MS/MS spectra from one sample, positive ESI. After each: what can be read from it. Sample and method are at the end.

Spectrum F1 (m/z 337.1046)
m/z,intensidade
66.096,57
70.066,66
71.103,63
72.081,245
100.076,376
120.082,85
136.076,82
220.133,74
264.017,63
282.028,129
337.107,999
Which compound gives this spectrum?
Ion formula probably C15H18N3O4S+. What was isolated is the M+1 isotope of that ion. Estimated probability 0.51. Eluted at 1.6 min.

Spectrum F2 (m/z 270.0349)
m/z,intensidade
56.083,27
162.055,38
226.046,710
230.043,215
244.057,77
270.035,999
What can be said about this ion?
Mass differences fit CO2 to 226.046. Formula candidates: C5H14NNaO8P+ 0.52. The first would be C5H14NO8P as [M+Na]+. Under C5H14NNaO8P+: fragments: 230.043 C5H13NO7P+, 226.046 C4H14NNaO6P+. Eluted at 1.6 min.

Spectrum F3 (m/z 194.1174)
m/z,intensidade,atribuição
58.066,184,C3H8N+ (loss of C8H8O2)
107.049,18,
135.044,635,C8H7O2+ (loss of C3H9N)
170.915,58,
188.925,152,
194.118,999,C11H16NO2+ (precursor)
Best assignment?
Tentatively (4-carboxyphenyl)methyl-trimethylazanium, C[N+](C)(C)Cc1ccc(C(=O)O)cc1 or a related isomer (C11H16NO2, [M]+). Likely class: Benzene and substituted derivatives. Estimated probability 0.52. Eluted at 1.6 min.
Possible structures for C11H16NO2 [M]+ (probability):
- 0.43 (4-carboxyphenyl)methyl-trimethylazanium, C[N+](C)(C)Cc1ccc(C(=O)O)cc1
- 0.03 (3-carboxyphenyl)methyl-trimethylazanium, C[N+](C)(C)Cc1cccc(C(=O)O)c1
- 0.54 none of these

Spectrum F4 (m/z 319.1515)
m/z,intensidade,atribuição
84.081,35,
187.088,32,
188.071,49,C11H10NO2+ (loss of C3H9N5O)
231.077,114,C12H11N2O3+ (loss of C2H8N4)
232.979,31,
233.141,84,C12H17N4O+ (loss of C2H2N2O2)
250.988,50,
259.119,213,C13H15N4O2+ (loss of CH4N2O)
277.130,999,C13H17N4O3+ (loss of CH2N2)
278.133,326,
284.116,51,C14H14N5O2+ (loss of H2O + NH3)
302.125,553,C14H16N5O3+ (loss of NH3)
303.128,158,
319.152,626,C14H19N6O3+ (precursor)
Identity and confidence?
Ion formula probably C14H19N6O3+. Estimated probability 0.77. Eluted at 1.7 min.

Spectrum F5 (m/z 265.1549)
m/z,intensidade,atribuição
55.055,47,C4H7+
72.081,999,C4H10N+ (loss of C10H11NO3)
120.081,120,C8H10N+ (loss of C6H11NO3)
166.087,125,C9H12NO2+ (loss of C5H9NO)
177.054,70,
221.056,51,
247.072,105,
265.154,38,C14H21N2O3+ (precursor)
Which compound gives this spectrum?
[M+H]+ of C14H20N2O3; probably Valylphenylalanine, CC(C)C(N)C(=O)NC(Cc1ccccc1)C(=O)O or a near isomer. Likely class: Carboxylic acids and derivatives. Estimated probability 0.76. Eluted at 1.8 min.
Possible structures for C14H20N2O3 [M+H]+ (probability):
- 0.76 Valylphenylalanine, CC(C)C(N)C(=O)NC(Cc1ccccc1)C(=O)O
- 0.24 none of these

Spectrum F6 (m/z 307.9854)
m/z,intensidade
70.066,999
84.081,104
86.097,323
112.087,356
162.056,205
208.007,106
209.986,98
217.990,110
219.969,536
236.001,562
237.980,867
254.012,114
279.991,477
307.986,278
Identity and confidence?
Probably not a sample metabolite as such: iron adduct ion, FeC11H10NO6+. Estimated probability 0.86. Eluted at 1.9 min.

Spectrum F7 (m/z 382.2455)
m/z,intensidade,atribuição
70.066,117,C4H8N+
72.081,89,C4H10N+
84.081,69,C5H10N+
86.097,295,C5H12N+
110.071,999,C5H8N3+
136.076,62,C8H10NO+
178.134,133,C10H16N3+
192.101,117,C9H12N4O+•
223.155,630,C11H19N4O+ (loss of C7H13NO3)
251.151,301,C12H19N4O2+ (loss of C6H13NO2)
266.802,59,
322.830,64,
What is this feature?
Tentatively CCC(C)C(NC(=O)C(Cc1cnc[nH]1)NC(=O)C(N)CC(C)C)C(=O)O or a related isomer (C18H31N5O4, [M+H]+). Likely class: Polypeptides. Estimated probability 0.52. Eluted at 1.9 min.

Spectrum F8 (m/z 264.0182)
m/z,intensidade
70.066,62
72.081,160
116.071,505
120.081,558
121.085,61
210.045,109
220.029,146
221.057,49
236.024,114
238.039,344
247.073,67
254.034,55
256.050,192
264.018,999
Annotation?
Mass differences fit CO to 236.024, CO2 to 220.029. By mass alone: 70.066 C4H8N+. Eluted at 2.0 min.

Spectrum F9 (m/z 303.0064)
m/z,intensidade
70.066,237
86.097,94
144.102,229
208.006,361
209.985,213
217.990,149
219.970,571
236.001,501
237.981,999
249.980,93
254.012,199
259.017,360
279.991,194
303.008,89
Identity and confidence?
Probably not a sample metabolite as such: iron adduct ion, FeC12H11N2O4+. Estimated probability 0.75. Eluted at 2.0 min.

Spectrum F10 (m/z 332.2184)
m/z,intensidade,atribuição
70.066,68,C4H8N+
72.081,170,C4H10N+
74.060,72,C3H8NO+
84.081,226,C5H10N+
86.096,306,C5H12N+
101.071,193,C4H9N2O+
120.081,70,C8H10N+
129.102,258,C6H13N2O+
130.086,92,C6H12NO2+
147.113,199,C6H15N2O2+ (loss of C9H15NO3)
173.129,999,C8H17N2O2+ (loss of C7H13NO3)
187.145,199,C9H19N2O2+ (loss of C6H11NO3)
201.124,256,C9H17N2O3+ (loss of C6H13NO2)
218.150,83,C9H20N3O3+ (loss of C6H10O2)
What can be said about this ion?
Likely formula C15H29N3O5 ([M+H]+, ion C15H30N3O5+). Estimated probability 0.97. Eluted at 2.0 min.
Possible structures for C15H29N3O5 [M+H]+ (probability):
- 0.22 Thr-Val-Ile, CCC(C)C(NC(=O)C(NC(=O)C(N)C(C)O)C(C)C)C(=O)O
- 0.12 Thr-Val-Leu, CC(C)CC(NC(=O)C(NC(=O)C(N)C(C)O)C(C)C)C(=O)O
- 0.66 none of these

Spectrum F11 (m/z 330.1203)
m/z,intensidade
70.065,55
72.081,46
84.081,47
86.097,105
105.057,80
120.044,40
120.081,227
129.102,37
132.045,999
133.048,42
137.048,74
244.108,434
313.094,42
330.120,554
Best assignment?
By mass alone: 120.081 C8H10N+, 86.097 C5H12N+, 70.065 C4H8N+. Eluted at 2.1 min.

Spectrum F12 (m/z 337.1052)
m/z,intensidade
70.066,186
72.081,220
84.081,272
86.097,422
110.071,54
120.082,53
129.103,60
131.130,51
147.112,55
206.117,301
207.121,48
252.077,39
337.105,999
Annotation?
By mass alone: 147.112 C6H15N2O2+, 131.130 C5H15N4+, 129.103 C6H13N2O+, 120.082 C8H10N+, 110.071 C5H8N3+, 86.097 C5H12N+, 84.081 C5H10N+, 72.081 C4H10N+, 70.066 C4H8N+. Eluted at 2.1 min.

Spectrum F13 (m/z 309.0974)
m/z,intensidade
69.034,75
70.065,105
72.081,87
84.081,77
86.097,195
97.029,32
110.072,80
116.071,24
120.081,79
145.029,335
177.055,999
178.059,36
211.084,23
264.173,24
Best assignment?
Mass differences fit C5H8O4 to 177.055. By mass alone: 120.081 C8H10N+, 110.072 C5H8N3+, 86.097 C5H12N+, 84.081 C5H10N+, 72.081 C4H10N+, 70.065 C4H8N+, 69.034 C4H5O+. Eluted at 2.2 min.

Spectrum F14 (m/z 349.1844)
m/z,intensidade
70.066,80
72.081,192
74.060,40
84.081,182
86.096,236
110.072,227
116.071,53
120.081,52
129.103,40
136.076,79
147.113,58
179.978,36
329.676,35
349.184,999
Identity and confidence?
By mass alone: 147.113 C6H15N2O2+, 129.103 C6H13N2O+, 120.081 C8H10N+, 116.071 C5H10NO2+, 110.072 C5H8N3+, 86.096 C5H12N+, 84.081 C5H10N+, 74.060 C3H8NO+, 72.081 C4H10N+, 70.066 C4H8N+. Eluted at 2.2 min.

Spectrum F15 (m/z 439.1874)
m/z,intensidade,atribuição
70.066,232,C4H8N+
72.081,787,C4H10N+
86.097,333,C5H12N+
110.072,155,
120.081,189,C8H10N+
129.102,67,C6H13N2O+
130.086,67,C6H12NO2+
201.055,741,C12H9O3+
256.061,444,C14H10NO4+ (loss of C10H17NO2)
291.067,103,C18H11O4+ (loss of C6H16N2O2)
298.108,94,C17H16NO4+ (loss of C7H11NO2)
323.092,999,C19H15O5+ (loss of C5H12N2O)
422.160,500,C24H24NO6+ (loss of NH3)
439.186,575,C24H27N2O6+ (precursor)
What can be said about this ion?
Likely formula C24H26N2O6 ([M+H]+, ion C24H27N2O6+). Estimated probability 0.83. Eluted at 2.3 min.

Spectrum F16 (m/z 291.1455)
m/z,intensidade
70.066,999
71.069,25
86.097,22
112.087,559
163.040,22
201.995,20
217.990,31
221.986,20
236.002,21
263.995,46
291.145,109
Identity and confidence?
Formula candidates: C14H19N4O3+ 0.74. The first would be C14H18N4O3 as [M+H]+. Under C14H19N4O3+: fragments: 112.087 C5H10N3+, 70.066 C4H8N+. Eluted at 2.3 min.

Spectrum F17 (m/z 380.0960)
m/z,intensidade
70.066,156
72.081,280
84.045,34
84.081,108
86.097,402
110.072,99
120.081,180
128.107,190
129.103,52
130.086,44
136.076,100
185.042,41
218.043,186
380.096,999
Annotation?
Mass differences fit C6H10O5 to 218.043. By mass alone: 136.076 C8H10NO+, 129.103 C6H13N2O+, 120.081 C8H10N+, 110.072 C5H8N3+, 86.097 C5H12N+, 84.081 C5H10N+, 84.045 C4H6NO+, 72.081 C4H10N+, 70.066 C4H8N+. Eluted at 2.3 min.

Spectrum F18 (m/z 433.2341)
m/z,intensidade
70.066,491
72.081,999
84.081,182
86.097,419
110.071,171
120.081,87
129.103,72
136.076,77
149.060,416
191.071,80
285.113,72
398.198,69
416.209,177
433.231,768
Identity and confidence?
Mass differences fit NH3 to 416.209. Formula candidates: C23H33N2O6+ 0.85. Under C23H33N2O6+: assigned ions: 416.209 C23H30NO6+, 398.198 C23H28NO5+, 285.113 C17H17O4+, 191.071 C11H11O3+, 149.060 C9H9O2+, 136.076 C8H10NO+, 129.103 C6H13N2O+, 120.081 C8H10N+, 86.097 C5H12N+, 84.081 C5H10N+, 72.081 C4H10N+, 70.066 C4H8N+. Eluted at 2.3 min.

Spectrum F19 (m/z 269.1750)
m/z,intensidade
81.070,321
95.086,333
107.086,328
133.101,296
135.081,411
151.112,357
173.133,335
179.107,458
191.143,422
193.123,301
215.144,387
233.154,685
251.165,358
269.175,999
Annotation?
Mass differences fit H2O to 251.165, 2 H2O to 233.154, 3 H2O to 215.144. By mass alone: 151.112 C10H15O+, 135.081 C9H11O+, 133.101 C10H13+, 107.086 C8H11+, 95.086 C7H11+, 81.070 C6H9+. Eluted at 2.3 min.

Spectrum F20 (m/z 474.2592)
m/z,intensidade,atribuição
70.066,167,C4H8N+
72.081,999,C4H10N+
84.081,122,C5H10N+
86.097,552,C5H12N+
89.108,115,C4H13N2+
129.103,177,C6H13N2O+
165.055,177,C9H9O3+
167.070,216,C9H11O3+
187.145,55,C9H19N2O2+
221.129,143,C12H17N2O2+
222.113,912,C12H16NO3+
222.133,53,
231.066,53,C13H11O4+
474.260,445,C25H36N3O6+ (precursor)
What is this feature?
[M+H]+ of C25H35N3O6; probably Di-dihydrocaffeoyl spermidine, O=C(CCc1ccc(O)c(O)c1)NCCCCNCCCNC(=O)CCc1ccc(O)c(O)c1 or a near isomer. Estimated probability 0.81. Eluted at 2.3 min.
Possible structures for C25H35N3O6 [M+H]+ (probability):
- 0.49 Di-dihydrocaffeoyl spermidine, O=C(CCc1ccc(O)c(O)c1)NCCCCNCCCNC(=O)CCc1ccc(O)c(O)c1
- 0.05 NCCCNCCCCN(C(=O)CCc1ccc(O)c(O)c1)C(=O)CCc1ccc(O)c(O)c1
- 0.04 NCCCCN(CCCNC(=O)CCc1ccc(O)c(O)c1)C(=O)CCc1ccc(O)c(O)c1
- 0.03 NCCCN(CCCCNC(=O)CCc1ccc(O)c(O)c1)C(=O)CCc1ccc(O)c(O)c1
- 0.39 none of these

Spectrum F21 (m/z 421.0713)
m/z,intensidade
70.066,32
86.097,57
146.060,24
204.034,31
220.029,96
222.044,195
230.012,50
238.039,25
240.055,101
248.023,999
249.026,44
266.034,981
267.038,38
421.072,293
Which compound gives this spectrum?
By mass alone: 86.097 C5H12N+. Formula candidates: C18H17N2O8S+ 0.43. Eluted at 2.3 min.

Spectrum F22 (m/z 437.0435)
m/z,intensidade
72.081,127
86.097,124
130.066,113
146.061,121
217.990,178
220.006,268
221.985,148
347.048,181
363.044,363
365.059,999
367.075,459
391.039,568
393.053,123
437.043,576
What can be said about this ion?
Mass differences fit CO2 to 393.053, CH2O2 to 391.039, C2H2O3 to 363.044. By mass alone: 130.066 C9H8N+, 86.097 C5H12N+, 72.081 C4H10N+. Eluted at 2.3 min.

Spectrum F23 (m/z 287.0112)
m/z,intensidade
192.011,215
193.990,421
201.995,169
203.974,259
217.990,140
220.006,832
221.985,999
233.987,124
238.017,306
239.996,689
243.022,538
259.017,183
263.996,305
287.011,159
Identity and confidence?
Probably not a sample metabolite as such: iron adduct ion, FeC12H11N2O3+. Estimated probability 0.81. Eluted at 2.3 min.

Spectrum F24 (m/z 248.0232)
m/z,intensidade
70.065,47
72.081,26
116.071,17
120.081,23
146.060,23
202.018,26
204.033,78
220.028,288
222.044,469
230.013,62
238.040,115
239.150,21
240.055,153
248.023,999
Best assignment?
Probably not a sample metabolite as such: calcium adduct ion, CaC10H10NO4+. Estimated probability 0.82. Eluted at 2.4 min.

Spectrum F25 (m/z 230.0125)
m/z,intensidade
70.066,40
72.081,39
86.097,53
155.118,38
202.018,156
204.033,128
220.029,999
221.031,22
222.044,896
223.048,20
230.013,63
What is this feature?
Mass differences fit CO to 202.018. Eluted at 2.4 min.

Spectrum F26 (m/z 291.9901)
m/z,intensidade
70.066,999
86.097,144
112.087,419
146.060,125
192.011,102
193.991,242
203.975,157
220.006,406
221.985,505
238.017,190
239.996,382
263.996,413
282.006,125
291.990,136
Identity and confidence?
Probably not a sample metabolite as such: iron adduct ion, FeC11H10NO5+. Estimated probability 0.80. Eluted at 2.4 min.

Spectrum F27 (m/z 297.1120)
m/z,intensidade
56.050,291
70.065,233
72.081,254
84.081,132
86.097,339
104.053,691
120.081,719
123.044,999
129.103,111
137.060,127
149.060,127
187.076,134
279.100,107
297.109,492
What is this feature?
By mass alone: 129.103 C6H13N2O+, 120.081 C8H10N+, 86.097 C5H12N+, 84.081 C5H10N+, 72.081 C4H10N+, 70.065 C4H8N+, 56.050 C3H6N+. Formula candidates: C10H21N2O6S+ 0.38; C11H17N6O2S+ 0.32. Eluted at 2.4 min.

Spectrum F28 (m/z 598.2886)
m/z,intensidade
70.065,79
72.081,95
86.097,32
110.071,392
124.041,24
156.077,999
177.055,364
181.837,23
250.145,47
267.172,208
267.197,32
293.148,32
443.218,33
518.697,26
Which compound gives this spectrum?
By mass alone: 156.077 C6H10N3O2+, 110.071 C5H8N3+, 72.081 C4H10N+, 70.065 C4H8N+. Eluted at 2.4 min.

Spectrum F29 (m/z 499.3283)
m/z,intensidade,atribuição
58.066,60,C3H8N+
70.066,163,C4H8N+
72.081,231,C4H10N+
84.081,276,C5H10N+
86.097,184,C5H12N+
107.050,104,C7H7O+
110.071,108,C5H8N3+
112.112,999,C7H14N+
129.139,542,C7H17N2+
184.074,59,
205.134,143,C12H17N2O+
206.118,799,C12H16NO2+
277.191,176,C16H25N2O2+
499.328,972,C28H43N4O4+ (precursor)
Which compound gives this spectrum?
Tentatively O=C(CCc1ccccc1O)NCCCNCCCCNCCCNC(=O)CCc1ccccc1O or a related isomer (C28H42N4O4, [M+H]+). Estimated probability 0.51. Eluted at 2.4 min.
Possible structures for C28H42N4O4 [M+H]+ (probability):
- 0.17 O=C(CCc1ccccc1O)NCCCNCCCCNCCCNC(=O)CCc1ccccc1O
- 0.07 NCCCNCCCCN(CCCNC(=O)CCc1ccc(O)cc1)C(=O)CCc1ccc(O)cc1 (in silico)
- 0.04 O=C(CCc1ccc(O)cc1)NCCCNCCCCNCCCNC(=O)CCc1ccc(O)cc1
- 0.72 none of these

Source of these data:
Organism or sample type: Mus musculus
Instrument: Q Exactive
Method: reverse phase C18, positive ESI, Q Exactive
Extract: methanol-water (1:1)
Project: ABX 3D Mouse Plates 1-16
